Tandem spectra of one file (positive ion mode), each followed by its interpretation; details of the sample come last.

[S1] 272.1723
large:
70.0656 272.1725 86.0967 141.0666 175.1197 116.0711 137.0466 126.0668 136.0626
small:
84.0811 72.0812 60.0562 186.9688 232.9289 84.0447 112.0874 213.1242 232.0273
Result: Tentatively Prolylarginine, N=C(N)NCCCC(NC(=O)C1CCCN1)C(=O)O or a related isomer (C11H21N5O3, [M+H]+). Likely class: Carboxylic acids and derivatives. Estimated probability 0.56. Retention time: 21 s.
Candidates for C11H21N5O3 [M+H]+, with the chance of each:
  Prolylarginine, N=C(N)NCCCC(NC(=O)C1CCCN1)C(=O)O: 30%
  NC(N)=NCCCC(N)C(=O)N1CCCC1C(=O)O: 13%
  other: 57%
Peaks:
  m/z 70.0656 C4H8N+
  m/z 72.0812 C4H10N+
  m/z 84.0447 C4H6NO+
  m/z 84.0811 C5H10N+
  m/z 86.0967 C5H12N+
  m/z 112.0874 C5H10N3+
  m/z 116.0711 C5H10NO2+
  m/z 126.0668 C5H8N3O+
  m/z 136.0626 C5H6N5+
  m/z 137.0466 C5H5N4O+
  m/z 141.0666 C6H9N2O2+
  m/z 175.1197 C6H15N4O2+ loss of C5H7NO
  m/z 213.1242 C10H17N2O3+ loss of CH5N3
  m/z 272.1725 precursor

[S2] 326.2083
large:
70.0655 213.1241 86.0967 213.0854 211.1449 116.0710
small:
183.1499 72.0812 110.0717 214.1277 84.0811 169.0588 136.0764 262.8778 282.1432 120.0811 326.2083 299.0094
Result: Tentatively Ile-Pro-Pro, CCC(C)C(N)C(=O)N1CCCC1C(=O)N1CCCC1C(=O)O or a related isomer (C16H27N3O4, [M+H]+). Likely class: Polypeptides. Estimated probability 0.54. Retention time: 64 s.
Candidates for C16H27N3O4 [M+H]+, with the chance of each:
  Ile-Pro-Pro, CCC(C)C(N)C(=O)N1CCCC1C(=O)N1CCCC1C(=O)O: 54%
  Leu-Pro-Pro, CC(C)CC(N)C(=O)N1CCCC1C(=O)N1CCCC1C(=O)O: 13%
  other: 33%
Peaks:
  m/z 70.0655 C4H8N+
  m/z 72.0812 C4H10N+
  m/z 84.0811 C5H10N+
  m/z 86.0967 C5H12N+
  m/z 110.0717 C5H8N3+
  m/z 116.0710 C5H10NO2+
  m/z 120.0811 C8H10N+
  m/z 136.0764 C8H10NO+
  m/z 183.1499 C10H19N2O+
  m/z 211.1449 C11H19N2O2+
  m/z 213.1241 C10H17N2O3+
  m/z 326.2083 precursor

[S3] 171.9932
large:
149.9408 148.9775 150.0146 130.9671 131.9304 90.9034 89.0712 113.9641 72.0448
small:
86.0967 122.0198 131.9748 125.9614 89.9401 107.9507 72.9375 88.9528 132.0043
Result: Likely inorganic or metal-containing ion. Estimated probability 0.80. Retention time: 78 s.

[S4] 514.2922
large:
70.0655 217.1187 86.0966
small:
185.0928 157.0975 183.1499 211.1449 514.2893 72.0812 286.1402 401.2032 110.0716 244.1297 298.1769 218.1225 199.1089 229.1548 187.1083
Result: Fragments with one fitting formula: 157.0975 C7H13N2O2+, 110.0716 C5H8N3+, 86.0966 C5H12N+, 72.0812 C4H10N+, 70.0655 C4H8N+. Formula candidates: C28H40N3O6+ 0.47. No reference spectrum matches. Retention time: 94 s.

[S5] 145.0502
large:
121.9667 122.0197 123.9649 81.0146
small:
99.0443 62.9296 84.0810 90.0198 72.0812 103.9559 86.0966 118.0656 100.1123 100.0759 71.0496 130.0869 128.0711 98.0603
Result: Mass differences fit CH2O2 to 99.0443. Fragments with one fitting formula: 99.0443 C5H7O2+, 71.0496 C4H7O+. No confident formula. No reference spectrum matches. Retention time: 101 s.

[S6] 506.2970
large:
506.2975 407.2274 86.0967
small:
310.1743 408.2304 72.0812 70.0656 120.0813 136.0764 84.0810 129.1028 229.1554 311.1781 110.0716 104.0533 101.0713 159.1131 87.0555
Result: Tentatively CC(C)CC(NC(=O)C(N)C(C)C)C(=O)NCC(=O)N1CCCC1C(=O)NC(C(=O)O)C(C)C or a related isomer (C23H41N5O6, [M+Na]+). This ion alone may not settle the call. Estimated probability 0.50. Retention time: 131 s.
Peaks:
  m/z 70.0656 C4H8N+
  m/z 72.0812 C4H10N+
  m/z 84.0810 C5H10N+
  m/z 86.0967 C5H12N+
  m/z 110.0716 C5H8N3+
  m/z 120.0813 C8H10N+
  m/z 129.1028 C6H13N2O+
  m/z 136.0764 C8H10NO+
  m/z 229.1554 C11H21N2O3+
  m/z 310.1743 C13H25N3NaO4+
  m/z 407.2274 C18H32N4NaO5+ loss of C5H9NO
  m/z 506.2975 precursor

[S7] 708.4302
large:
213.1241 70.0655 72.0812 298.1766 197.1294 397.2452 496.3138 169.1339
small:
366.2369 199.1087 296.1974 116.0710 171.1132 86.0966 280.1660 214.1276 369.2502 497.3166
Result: Tentatively CC(C)C(NC(=O)C(NC(=O)C1CCCN1C(=O)C(N)C(C)O)C(C)C)C(=O)NC(C(=O)N1CCCC1C(=O)N1CCCC1C(=O)O)C(C)C or a related isomer (C34H57N7O9, [M+H]+). Likely class: Polypeptides. Estimated probability 0.53. Retention time: 135 s.
Candidates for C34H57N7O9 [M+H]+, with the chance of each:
  CC(C)C(NC(=O)C(NC(=O)C1CCCN1C(=O)C(N)C(C)O)C(C)C)C(=O)NC(C(=O)N1CCCC1C(=O)N1CCCC1C(=O)O)C(C)C: 53%
  other: 47%
Peaks:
  m/z 70.0655 C4H8N+
  m/z 72.0812 C4H10N+
  m/z 86.0966 C5H12N+
  m/z 116.0710 C5H10NO2+
  m/z 169.1339 C9H17N2O+
  m/z 171.1132 C8H15N2O2+
  m/z 197.1294 C10H17N2O2+
  m/z 199.1087 C9H15N2O3+
  m/z 213.1241 C10H17N2O3+
  m/z 280.1660 C14H22N3O3+
  m/z 296.1974 C15H26N3O3+
  m/z 298.1766 C14H24N3O4+
  m/z 496.3138 C24H42N5O6+

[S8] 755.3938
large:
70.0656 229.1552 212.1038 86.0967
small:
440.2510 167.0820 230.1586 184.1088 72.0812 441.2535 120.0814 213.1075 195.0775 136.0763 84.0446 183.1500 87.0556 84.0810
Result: C33H55N8O12+; most likely C33H54N8O12 as [M+H]+. No structure assigned. Estimated probability 0.86. Retention time: 146 s.
Peaks:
  m/z 70.0656 C4H8N+
  m/z 72.0812 C4H10N+
  m/z 84.0446 C4H6NO+
  m/z 84.0810 C5H10N+
  m/z 86.0967 C5H12N+
  m/z 87.0556 C3H7N2O+
  m/z 120.0814 C8H10N+
  m/z 136.0763 C8H10NO+
  m/z 167.0820 C8H11N2O2+
  m/z 183.1500 C10H19N2O+
  m/z 184.1088 C8H14N3O2+
  m/z 195.0775 C9H11N2O3+
  m/z 212.1038 C9H14N3O3+
  m/z 229.1552 C11H21N2O3+

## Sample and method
Organism or sample type: Mus musculus
MS platform: Q-Exactive
Preparation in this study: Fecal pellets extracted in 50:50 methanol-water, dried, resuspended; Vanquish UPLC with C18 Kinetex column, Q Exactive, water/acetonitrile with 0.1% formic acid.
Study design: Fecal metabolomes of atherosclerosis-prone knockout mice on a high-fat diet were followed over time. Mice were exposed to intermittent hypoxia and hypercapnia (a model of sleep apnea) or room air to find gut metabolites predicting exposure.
Sample: material: feces
Project: assorted dataset
MassIVE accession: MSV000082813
